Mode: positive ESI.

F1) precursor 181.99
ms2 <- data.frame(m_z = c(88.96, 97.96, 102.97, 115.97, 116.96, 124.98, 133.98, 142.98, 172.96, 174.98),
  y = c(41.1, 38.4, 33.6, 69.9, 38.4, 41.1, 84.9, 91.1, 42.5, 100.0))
Likely inorganic or metal-containing ion. It comes off at 1.7 min.

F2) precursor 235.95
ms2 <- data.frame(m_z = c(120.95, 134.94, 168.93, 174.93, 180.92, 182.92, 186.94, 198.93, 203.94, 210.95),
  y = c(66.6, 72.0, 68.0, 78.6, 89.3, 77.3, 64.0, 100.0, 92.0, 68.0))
Likely inorganic or metal-containing ion. It comes off at 1.9 min.

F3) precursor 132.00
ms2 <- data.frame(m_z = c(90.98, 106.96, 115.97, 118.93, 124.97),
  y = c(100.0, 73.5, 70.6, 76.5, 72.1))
Likely inorganic or metal-containing ion. It comes off at 3.2 min.

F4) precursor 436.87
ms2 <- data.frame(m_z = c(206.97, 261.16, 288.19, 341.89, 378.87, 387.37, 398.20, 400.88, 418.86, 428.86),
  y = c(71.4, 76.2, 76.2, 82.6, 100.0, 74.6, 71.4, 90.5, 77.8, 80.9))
Likely inorganic or metal-containing ion. It comes off at 3.0 min.

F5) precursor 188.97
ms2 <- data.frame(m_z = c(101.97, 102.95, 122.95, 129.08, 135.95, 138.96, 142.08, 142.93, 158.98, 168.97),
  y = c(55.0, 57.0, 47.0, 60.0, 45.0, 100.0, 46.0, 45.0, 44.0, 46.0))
Likely inorganic or metal-containing ion. It comes off at 1.5 min.

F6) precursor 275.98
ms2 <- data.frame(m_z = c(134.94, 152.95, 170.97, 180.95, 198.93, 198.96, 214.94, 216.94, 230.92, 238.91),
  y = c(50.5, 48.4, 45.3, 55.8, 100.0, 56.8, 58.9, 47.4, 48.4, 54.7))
Likely inorganic or metal-containing ion. It comes off at 2.1 min.

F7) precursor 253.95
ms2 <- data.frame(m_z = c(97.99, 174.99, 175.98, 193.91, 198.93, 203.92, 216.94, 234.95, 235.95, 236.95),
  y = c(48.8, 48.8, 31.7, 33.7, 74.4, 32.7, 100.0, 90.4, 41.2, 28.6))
Likely inorganic or metal-containing ion. It comes off at 3.4 min.

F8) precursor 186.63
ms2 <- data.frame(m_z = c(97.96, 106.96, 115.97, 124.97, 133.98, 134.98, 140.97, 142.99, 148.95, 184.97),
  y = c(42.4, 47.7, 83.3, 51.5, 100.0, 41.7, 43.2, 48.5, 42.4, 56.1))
Likely inorganic or metal-containing ion. It comes off at 2.9 min.

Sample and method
Study organism: Bryozoan and Tunicates
Acquired on: maXis
Preparation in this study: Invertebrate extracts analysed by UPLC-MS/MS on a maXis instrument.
Study design: Extracts of bryozoan and tunicate invertebrates from a reef were profiled by UPLC-MS/MS for molecular networking.
Run details: material: invertebrate extract (bryozoan or tunicate); method: UPLC-MS/MS, maXis
Dataset: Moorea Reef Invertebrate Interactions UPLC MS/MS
